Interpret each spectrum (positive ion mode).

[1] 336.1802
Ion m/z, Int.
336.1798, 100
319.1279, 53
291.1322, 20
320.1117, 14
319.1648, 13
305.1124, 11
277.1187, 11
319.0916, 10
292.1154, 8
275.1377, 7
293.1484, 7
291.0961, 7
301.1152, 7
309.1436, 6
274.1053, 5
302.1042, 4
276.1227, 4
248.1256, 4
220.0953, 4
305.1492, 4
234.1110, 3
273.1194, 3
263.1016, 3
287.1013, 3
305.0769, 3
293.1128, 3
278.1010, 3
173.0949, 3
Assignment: Ion formula probably C18H26NO5+. This spectrum alone may not be enough to confirm it. RT = 2.5 min

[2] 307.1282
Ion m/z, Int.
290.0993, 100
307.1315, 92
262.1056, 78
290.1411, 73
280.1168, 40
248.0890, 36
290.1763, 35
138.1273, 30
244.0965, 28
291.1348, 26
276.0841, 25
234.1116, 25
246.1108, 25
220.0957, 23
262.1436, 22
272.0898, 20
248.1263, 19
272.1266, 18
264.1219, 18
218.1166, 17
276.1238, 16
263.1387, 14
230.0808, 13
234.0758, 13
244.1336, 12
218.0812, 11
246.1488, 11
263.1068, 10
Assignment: Composition C15H19N2O5+; not identified further. RT = 2.8 min

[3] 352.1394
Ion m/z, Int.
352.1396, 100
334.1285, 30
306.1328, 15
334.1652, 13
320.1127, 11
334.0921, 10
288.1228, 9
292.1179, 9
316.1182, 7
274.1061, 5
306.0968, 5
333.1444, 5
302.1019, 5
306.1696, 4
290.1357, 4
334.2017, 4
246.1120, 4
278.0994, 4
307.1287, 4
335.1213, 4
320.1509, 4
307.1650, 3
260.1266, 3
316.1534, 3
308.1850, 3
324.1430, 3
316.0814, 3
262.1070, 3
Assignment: Precursor loses H2O to 334.1285, CH4O to 320.1127, CH2O2 to 306.1328, CH2O2 + H2O to 288.1228. Formula: undetermined. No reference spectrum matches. RT = 3.1 min

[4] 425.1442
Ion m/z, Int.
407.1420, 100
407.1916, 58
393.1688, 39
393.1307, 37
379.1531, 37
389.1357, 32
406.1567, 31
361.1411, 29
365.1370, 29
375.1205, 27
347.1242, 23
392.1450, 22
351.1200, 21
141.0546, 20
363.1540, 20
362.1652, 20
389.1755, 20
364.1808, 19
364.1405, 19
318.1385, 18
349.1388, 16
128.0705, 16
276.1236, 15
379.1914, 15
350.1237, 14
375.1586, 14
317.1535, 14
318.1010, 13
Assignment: Fragments with one fitting formula: 141.0546 C7H9O3+, 128.0705 C6H10NO2+. Formula: undetermined. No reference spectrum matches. RT = 3.1 min

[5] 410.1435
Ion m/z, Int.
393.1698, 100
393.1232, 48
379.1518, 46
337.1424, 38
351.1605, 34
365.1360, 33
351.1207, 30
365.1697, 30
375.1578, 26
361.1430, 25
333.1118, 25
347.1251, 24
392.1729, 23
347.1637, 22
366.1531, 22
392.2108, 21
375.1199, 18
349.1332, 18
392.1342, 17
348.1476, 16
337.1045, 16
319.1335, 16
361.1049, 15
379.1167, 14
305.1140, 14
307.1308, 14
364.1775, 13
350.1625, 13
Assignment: Precursor loses CO2 to 366.1531. Formula: undetermined. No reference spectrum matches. RT = 3.1 min

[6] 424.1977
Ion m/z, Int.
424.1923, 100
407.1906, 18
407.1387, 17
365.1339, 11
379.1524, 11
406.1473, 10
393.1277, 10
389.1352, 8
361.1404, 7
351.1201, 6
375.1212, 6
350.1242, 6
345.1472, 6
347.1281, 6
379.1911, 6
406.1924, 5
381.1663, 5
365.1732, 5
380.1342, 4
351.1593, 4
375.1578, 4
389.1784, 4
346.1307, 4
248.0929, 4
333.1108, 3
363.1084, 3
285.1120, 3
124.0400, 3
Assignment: Formula: undetermined. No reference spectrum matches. RT = 3.2 min

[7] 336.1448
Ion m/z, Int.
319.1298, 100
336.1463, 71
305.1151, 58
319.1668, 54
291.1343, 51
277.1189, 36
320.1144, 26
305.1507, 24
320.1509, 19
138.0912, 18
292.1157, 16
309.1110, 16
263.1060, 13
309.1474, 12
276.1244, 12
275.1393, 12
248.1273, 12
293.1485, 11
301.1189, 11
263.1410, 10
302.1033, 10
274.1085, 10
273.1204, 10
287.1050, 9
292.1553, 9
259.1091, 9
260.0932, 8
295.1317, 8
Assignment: Reads as metal adduct ion. Estimated probability 0.50. RT = 3.2 min

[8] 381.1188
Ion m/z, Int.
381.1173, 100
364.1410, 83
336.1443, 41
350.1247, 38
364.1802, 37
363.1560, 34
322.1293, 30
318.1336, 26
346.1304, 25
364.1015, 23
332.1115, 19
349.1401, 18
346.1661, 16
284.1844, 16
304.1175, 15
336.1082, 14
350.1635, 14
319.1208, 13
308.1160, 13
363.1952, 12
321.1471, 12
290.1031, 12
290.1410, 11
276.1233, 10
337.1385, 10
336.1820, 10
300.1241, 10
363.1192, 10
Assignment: Reads as metal adduct ion. Estimated probability 0.55. RT = 3.3 min

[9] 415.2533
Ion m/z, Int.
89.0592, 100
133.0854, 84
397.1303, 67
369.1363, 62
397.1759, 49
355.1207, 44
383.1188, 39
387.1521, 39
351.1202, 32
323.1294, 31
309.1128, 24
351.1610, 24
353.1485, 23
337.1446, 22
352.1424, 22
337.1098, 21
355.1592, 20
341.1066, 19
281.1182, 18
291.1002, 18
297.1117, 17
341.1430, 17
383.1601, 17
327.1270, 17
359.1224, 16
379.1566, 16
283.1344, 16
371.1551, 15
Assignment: Ion formula probably C18H39O10+. This scan alone may not settle the call. RT = 3.5 min

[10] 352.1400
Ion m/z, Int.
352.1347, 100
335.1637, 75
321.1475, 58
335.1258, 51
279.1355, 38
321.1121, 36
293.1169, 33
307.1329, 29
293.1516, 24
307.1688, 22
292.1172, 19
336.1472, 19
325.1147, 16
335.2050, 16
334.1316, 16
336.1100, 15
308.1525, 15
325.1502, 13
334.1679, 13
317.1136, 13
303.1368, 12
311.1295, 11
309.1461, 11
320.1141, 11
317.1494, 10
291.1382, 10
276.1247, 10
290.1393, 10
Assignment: Reads as metal adduct ion. Estimated probability 0.63. RT = 3.5 min

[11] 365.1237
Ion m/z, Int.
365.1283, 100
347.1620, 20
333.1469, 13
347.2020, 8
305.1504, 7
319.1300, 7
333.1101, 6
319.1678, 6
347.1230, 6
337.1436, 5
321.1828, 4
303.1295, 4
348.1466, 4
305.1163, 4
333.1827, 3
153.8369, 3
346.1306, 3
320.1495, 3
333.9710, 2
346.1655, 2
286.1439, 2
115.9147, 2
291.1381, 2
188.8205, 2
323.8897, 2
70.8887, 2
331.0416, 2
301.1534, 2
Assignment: Ion formula probably C18H21O8+. This scan alone may not settle the call. RT = 3.7 min

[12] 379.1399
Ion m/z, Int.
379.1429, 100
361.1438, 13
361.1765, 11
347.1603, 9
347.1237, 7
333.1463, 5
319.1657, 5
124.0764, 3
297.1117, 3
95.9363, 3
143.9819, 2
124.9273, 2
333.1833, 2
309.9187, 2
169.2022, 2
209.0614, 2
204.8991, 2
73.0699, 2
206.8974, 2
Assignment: Ion formula probably C19H23O8+. This scan alone may not settle the call. RT = 3.9 min

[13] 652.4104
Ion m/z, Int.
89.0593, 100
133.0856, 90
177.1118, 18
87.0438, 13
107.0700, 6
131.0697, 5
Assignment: [M+NH4]+ of C28H58O15, probably HO-PEG14-OH, OCCOCCOCCOCCOCCOCCOCCOCCOCCOCCOCCOCCOCCOCCO. Class: Organooxygen compounds. Estimated probability 0.86. RT = 4.2 min.
Structure candidates for C28H58O15 [M+NH4]+, most likely first: HO-PEG14-OH, OCCOCCOCCOCCOCCOCCOCCOCCOCCOCCOCCOCCOCCOCCO: 86%; none of these: 14%
Peaks: 87.0438 = C4H7O2+; 89.0593 = C4H9O2+ from *CCOCCO; 107.0700 = C4H11O3+ from *OCCOCCO; 131.0697 = C6H11O3+; 133.0856 = C6H13O3+ from *CCOCCOCCO; 177.1118 = C8H17O4+ from *CCOCCOCCOCCO

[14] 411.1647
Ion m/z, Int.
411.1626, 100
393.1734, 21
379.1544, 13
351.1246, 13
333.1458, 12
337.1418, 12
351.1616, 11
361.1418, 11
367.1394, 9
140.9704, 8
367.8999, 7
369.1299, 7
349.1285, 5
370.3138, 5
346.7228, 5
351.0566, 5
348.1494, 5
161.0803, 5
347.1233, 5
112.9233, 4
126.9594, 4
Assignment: Ion formula probably C20H27O9+. This ion alone may not settle the call. RT = 4.3 min

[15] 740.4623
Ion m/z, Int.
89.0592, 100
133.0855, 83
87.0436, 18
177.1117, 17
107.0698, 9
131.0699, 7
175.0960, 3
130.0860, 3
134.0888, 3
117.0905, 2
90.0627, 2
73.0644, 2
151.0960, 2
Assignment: [M+NH4]+ of C32H66O17, probably HO-PEG16-OH, OCCOCCOCCOCCOCCOCCOCCOCCOCCOCCOCCOCCOCCOCCOCCOCCO. Class: Organooxygen compounds. Estimated probability 0.84. RT = 4.4 min.
Structure candidates for C32H66O17 [M+NH4]+, most likely first: HO-PEG16-OH, OCCOCCOCCOCCOCCOCCOCCOCCOCCOCCOCCOCCOCCOCCOCCOCCO: 84%; none of these: 16%
Peaks: 87.0436 = C4H7O2+; 89.0592 = C4H9O2+ from *CCOCCO; 107.0698 = C4H11O3+ from *OCCOCCO; 131.0699 = C6H11O3+; 133.0855 = C6H13O3+ from *CCOCCOCCO; 177.1117 = C8H17O4+ from *CCOCCOCCOCCO

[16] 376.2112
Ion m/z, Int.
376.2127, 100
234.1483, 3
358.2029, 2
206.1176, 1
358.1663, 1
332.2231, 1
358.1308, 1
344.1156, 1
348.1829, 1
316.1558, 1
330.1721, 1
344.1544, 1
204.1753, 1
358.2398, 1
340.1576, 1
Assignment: Ion formula probably C21H30NO5+. This ion alone may not settle the call. RT = 4.4 min

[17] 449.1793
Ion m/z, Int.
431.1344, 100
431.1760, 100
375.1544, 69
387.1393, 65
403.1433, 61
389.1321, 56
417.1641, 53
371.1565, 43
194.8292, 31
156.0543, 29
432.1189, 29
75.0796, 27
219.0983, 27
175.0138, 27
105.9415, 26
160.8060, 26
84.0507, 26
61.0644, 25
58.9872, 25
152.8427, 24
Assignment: Fragments with one fitting formula: 75.0796 C4H11O+, 61.0644 C3H9O+. Formula: undetermined. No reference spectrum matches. RT = 4.6 min

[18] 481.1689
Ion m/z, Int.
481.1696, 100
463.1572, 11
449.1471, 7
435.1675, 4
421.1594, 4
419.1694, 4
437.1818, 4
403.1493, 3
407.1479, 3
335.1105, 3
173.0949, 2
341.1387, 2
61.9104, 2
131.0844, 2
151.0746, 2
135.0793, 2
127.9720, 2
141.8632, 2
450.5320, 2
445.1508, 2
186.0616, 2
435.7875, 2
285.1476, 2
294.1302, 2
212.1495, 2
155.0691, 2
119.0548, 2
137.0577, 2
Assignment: Precursor loses H2O to 463.1572, C6H10O4 to 335.1105. Fragments with one fitting formula: 131.0844 C10H11+. Formula: undetermined. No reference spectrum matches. RT = 4.7 min

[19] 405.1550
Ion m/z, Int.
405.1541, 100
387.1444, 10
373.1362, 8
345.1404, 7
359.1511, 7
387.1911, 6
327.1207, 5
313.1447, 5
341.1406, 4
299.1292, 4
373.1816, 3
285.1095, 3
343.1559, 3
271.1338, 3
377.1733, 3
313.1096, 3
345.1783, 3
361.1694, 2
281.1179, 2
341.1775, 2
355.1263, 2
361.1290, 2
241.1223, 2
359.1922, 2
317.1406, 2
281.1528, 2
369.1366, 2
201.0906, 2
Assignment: Ion formula probably C21H25O8+. This scan alone may not settle the call. RT = 4.7 min

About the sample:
Source given for the study: environmental samples
MS platform: Q Exactive
Setting: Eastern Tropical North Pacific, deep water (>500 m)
Material: deep seawater dissolved organic matter
Study: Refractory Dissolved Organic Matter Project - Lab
